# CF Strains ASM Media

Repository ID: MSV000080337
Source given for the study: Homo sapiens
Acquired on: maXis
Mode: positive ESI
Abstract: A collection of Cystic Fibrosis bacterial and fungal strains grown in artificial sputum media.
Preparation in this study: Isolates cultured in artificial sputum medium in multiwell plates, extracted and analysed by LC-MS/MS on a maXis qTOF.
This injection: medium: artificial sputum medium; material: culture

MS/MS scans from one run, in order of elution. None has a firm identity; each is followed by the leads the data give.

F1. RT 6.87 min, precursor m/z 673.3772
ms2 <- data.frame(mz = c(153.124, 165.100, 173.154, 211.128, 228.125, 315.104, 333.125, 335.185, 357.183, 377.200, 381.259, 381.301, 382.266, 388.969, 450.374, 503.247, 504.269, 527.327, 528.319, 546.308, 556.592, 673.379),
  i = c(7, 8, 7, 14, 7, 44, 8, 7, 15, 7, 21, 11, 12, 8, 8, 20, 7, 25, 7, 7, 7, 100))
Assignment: Best ion formula, uncertain: C32H58NaO13+.

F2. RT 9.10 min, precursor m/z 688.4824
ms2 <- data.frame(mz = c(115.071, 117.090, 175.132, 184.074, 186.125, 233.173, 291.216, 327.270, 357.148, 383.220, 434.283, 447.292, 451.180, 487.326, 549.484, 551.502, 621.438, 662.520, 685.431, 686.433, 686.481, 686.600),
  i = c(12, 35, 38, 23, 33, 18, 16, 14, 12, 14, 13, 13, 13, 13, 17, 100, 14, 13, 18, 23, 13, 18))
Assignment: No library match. Candidate ion formulas, none certain: C40H66NO8+ (score 0.08, explains 70%).

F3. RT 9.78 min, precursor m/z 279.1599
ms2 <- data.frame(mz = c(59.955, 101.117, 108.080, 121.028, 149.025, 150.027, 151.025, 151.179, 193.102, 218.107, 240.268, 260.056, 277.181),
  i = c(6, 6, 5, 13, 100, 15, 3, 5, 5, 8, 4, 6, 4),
  ion = c(NA, NA, NA, "C7H5O2+", "C8H5O3+", NA, NA, NA, "C15H13+ loss of CH10O4", NA, NA, NA, NA))
Assignment: C16H23O4+; most likely C16H22O4 as [M+H]+. No structure assigned. A better scan would help confirm this. Confidence 0.79.
Possible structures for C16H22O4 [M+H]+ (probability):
0.10 Diisobutyl phthalate, CC(C)COC(=O)c1ccccc1C(=O)OCC(C)C
0.06 Dibutyl phthalate, CCCCOC(=O)c1ccccc1C(=O)OCCCC
0.05 Octyl hydrogen phthalate, CCCCCCCCOC(=O)c1ccccc1C(=O)O
0.79 other
